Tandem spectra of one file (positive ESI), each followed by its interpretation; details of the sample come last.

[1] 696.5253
89.0602 [13%] <C4H9O2+>; 133.0859 [11%] <C6H13O3+>; 262.2529 [4%]; 309.2785 [100%] <C20H37O2+>
-> Tentatively CCCCCCCCC=CCCCCCCCC(=O)OCCOCCOCCOCCOCCOCCOCCOCCOCCO or a related isomer (C36H70O11, [M+NH4]+). Class: Fatty Acyls. Eluted at 7.9 min.
Structure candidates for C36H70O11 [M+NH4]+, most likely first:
CCCCCCCCC=CCCCCCCCC(=O)OCCOCCOCCOCCOCCOCCOCCOCCOCCO: 0.64
other: 0.36

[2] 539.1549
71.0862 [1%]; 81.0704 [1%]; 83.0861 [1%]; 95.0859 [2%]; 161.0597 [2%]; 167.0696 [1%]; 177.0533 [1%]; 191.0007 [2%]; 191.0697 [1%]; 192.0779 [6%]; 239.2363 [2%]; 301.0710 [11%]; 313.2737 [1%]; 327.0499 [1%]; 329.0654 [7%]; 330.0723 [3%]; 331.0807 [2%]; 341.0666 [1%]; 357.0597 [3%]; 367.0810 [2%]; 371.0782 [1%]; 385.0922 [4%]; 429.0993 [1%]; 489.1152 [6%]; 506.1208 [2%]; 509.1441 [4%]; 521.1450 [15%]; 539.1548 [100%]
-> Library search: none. Formula: undetermined. Neutral losses: H2O to 521.1450, CH2O to 509.1441. Fragments with one fitting formula: 95.0859 C7H11+, 81.0704 C6H9+. Eluted at 7.2 min.

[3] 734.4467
72.0450 [4%]; 93.0339 [4%]; 149.0596 [12%] <C9H9O2+>; 153.0910 [6%] <C9H13O2+>; 177.0546 [16%] <C10H9O3+>; 181.0858 [16%] <C10H13O3+>; 184.0732 [12%] <C9H12O4+•>; 209.0807 [100%] <C11H13O4+>; 210.0890 [5%]; 318.2996 [3%]; 716.4359 [3%]
-> Tentative composition C40H64NO11+. This ion alone may not settle the call. Eluted at 7.4 min.

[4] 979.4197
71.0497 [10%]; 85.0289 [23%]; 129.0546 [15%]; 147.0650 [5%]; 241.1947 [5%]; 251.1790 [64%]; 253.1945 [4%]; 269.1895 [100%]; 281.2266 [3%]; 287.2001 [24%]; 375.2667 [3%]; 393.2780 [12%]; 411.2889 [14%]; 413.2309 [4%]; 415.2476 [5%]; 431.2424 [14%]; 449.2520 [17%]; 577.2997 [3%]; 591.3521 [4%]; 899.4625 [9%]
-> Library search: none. Formula: undetermined. Fragments with one fitting formula: 129.0546 C6H9O3+, 85.0289 C4H5O2+, 71.0497 C4H7O+. Eluted at 6.8 min.

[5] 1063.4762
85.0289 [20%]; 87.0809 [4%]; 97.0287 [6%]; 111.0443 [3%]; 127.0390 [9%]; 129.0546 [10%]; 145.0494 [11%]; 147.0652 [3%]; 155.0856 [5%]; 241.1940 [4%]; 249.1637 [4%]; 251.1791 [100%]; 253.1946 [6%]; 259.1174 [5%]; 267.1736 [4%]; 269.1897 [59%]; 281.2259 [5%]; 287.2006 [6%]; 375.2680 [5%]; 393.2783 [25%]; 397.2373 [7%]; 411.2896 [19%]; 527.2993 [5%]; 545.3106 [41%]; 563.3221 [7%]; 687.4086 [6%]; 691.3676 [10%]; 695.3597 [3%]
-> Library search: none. Formula: undetermined. Fragments with one fitting formula: 145.0494 C6H9O4+, 129.0546 C6H9O3+, 127.0390 C6H7O3+, 97.0287 C5H5O2+, 85.0289 C4H5O2+. Eluted at 7.2 min.

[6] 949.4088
71.0497 [12%] <C4H7O+>; 85.0289 [32%] <C4H5O2+>; 97.0288 [4%]; 115.0393 [4%] <C5H7O3+>; 123.0807 [4%]; 129.0547 [21%] <C6H9O3+>; 145.0493 [4%]; 147.0653 [7%] <C6H11O4+>; 155.0856 [4%] <C12H11+>; 225.0753 [3%]; 241.1943 [5%] <C18H25+>; 251.1791 [71%] <C19H23+>; 253.1948 [5%] <C19H25+>; 267.1739 [3%]; 269.1896 [100%] <C19H25O+>; 281.2261 [3%]; 287.2002 [25%] <C19H27O2+>; 375.2671 [4%]; 393.2779 [12%] <C27H37O2+>; 401.2336 [4%]; 411.2890 [12%] <C27H39O3+>; 413.2303 [4%]; 419.2432 [4%]; 431.2422 [18%] <C25H35O6+>; 449.2524 [13%]; 577.3010 [4%]; 727.3533 [4%] <C36H55O15+>; 869.4517 [16%] <C44H69O17+>
-> Tentative composition C44H69O20S+. Eluted at 6.7 min.

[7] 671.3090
123.0807 [3%]; 143.0851 [3%]; 241.1946 [4%] <C18H25+>; 251.1788 [32%] <C19H23+>; 269.1897 [100%] <C19H25O+>; 287.2004 [22%] <C19H27O2+>; 393.2777 [4%]; 411.2889 [3%]; 449.2527 [28%] <C25H37O7+>; 591.3526 [17%] <C33H51O9+>
-> Likely formula C33H50O12S ([M+H]+, ion C33H51O12S+). Class: Steroids and steroid derivatives. Eluted at 6.8 min.

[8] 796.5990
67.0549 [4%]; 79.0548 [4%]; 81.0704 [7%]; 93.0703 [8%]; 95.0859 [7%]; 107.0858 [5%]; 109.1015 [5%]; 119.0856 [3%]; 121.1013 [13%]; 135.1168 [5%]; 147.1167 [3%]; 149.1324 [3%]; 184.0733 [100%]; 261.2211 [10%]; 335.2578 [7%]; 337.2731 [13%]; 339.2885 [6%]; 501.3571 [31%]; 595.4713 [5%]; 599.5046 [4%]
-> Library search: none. Formula: undetermined. Fragments with one fitting formula: 121.1013 C9H13+, 95.0859 C7H11+, 93.0703 C7H9+, 81.0704 C6H9+. Eluted at 7.8 min.

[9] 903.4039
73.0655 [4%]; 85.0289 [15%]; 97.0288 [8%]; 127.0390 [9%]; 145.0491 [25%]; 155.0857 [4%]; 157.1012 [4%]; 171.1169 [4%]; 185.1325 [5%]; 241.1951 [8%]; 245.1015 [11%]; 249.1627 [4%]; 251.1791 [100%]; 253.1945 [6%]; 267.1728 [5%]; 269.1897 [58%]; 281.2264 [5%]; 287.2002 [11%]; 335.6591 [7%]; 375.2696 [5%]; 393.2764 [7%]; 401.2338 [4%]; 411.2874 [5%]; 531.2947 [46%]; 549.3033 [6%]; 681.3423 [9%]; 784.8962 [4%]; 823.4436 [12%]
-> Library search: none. Formula: undetermined. Fragments with one fitting formula: 127.0390 C6H7O3+, 97.0288 C5H5O2+, 85.0289 C4H5O2+. Eluted at 6.9 min.

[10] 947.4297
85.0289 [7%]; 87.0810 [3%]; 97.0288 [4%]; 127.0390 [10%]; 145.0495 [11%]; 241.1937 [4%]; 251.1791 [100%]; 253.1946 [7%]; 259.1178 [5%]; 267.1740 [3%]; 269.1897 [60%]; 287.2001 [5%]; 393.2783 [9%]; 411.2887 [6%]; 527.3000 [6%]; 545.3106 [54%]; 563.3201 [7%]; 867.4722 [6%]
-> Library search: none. Formula: undetermined. Fragments with one fitting formula: 145.0495 C6H9O4+, 127.0390 C6H7O3+, 85.0289 C4H5O2+. Eluted at 7.3 min.

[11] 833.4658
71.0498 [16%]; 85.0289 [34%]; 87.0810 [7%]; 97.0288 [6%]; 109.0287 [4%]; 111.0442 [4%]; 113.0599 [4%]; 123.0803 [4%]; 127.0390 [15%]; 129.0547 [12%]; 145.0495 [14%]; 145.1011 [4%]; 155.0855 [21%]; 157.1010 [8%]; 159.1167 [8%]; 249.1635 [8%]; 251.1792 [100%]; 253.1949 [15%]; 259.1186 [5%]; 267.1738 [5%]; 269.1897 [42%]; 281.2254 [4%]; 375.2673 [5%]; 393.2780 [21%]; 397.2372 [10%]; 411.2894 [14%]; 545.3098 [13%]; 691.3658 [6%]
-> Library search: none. Formula: undetermined. Fragments with one fitting formula: 159.1167 C12H15+, 157.1010 C12H13+, 155.0855 C12H11+, 145.0495 C6H9O4+, 129.0547 C6H9O3+, 127.0390 C6H7O3+, 97.0288 C5H5O2+, 85.0289 C4H5O2+. Eluted at 7.1 min.

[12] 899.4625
71.0498 [17%] <C4H7O+>; 85.0289 [45%] <C4H5O2+>; 97.0285 [4%] <C5H5O2+>; 113.0595 [4%] <C6H9O2+>; 127.0392 [6%] <C6H7O3+>; 129.0544 [28%] <C6H9O3+>; 145.0495 [7%] <C6H9O4+>; 147.0654 [14%] <C6H11O4+>; 155.0851 [4%] <C12H11+>; 159.1167 [5%] <C12H15+>; 185.1322 [5%] <C14H17+>; 241.1947 [5%] <C18H25+>; 251.1790 [78%] <C19H23+>; 253.1948 [6%] <C19H25+>; 269.1897 [100%] <C19H25O+>; 269.2185 [7%]; 281.2271 [6%] <C21H29+>; 287.2009 [32%] <C19H27O2+>; 375.2686 [6%] <C27H35O+>; 383.4023 [4%]; 393.2776 [29%] <C27H37O2+>; 411.2887 [25%] <C27H39O3+>; 413.2322 [4%] <C25H33O5+>; 429.3002 [4%] <C27H41O4+>; 431.2407 [8%]; 449.2531 [9%] <C25H37O7+>; 560.0698 [4%]; 810.3056 [4%]
-> Likely formula C45H70O18 ([M+H]+, ion C45H71O18+). Class: Steroids and steroid derivatives. Eluted at 6.8 min.

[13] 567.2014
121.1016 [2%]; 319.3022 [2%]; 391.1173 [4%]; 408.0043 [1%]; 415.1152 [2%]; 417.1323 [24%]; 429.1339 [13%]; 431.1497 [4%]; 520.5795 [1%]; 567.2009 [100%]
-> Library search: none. Ranked ion formulas (unconfirmed): C34H31O8+, score 0.61. The first would be C34H30O8 as [M+H]+. If C34H31O8+: assigned ions: 431.1497 C26H23O6+, 429.1339 C26H21O6+, 417.1323 C25H21O6+, 391.1173 C23H19O6+, 121.1016 C9H13+. Eluted at 7.2 min.

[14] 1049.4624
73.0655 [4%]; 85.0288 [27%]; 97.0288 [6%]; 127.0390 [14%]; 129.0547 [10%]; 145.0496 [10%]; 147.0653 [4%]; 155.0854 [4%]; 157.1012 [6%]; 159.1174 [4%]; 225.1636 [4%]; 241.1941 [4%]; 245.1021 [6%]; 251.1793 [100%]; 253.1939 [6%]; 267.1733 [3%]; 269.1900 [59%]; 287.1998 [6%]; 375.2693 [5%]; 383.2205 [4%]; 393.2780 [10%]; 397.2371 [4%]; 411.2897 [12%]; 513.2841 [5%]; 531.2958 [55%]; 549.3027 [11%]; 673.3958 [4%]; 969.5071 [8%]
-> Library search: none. Formula: undetermined. Fragments with one fitting formula: 157.1012 C12H13+, 145.0496 C6H9O4+, 129.0547 C6H9O3+, 127.0390 C6H7O3+, 97.0288 C5H5O2+, 85.0288 C4H5O2+. Eluted at 7.2 min.

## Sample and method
Organism or sample type: Arisaema triphyllum
Acquired on: Orbitrap Fusion
Material: stem
Setting: botanical garden, adult live plants
Project: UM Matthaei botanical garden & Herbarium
Tags: Plant peptides
Repository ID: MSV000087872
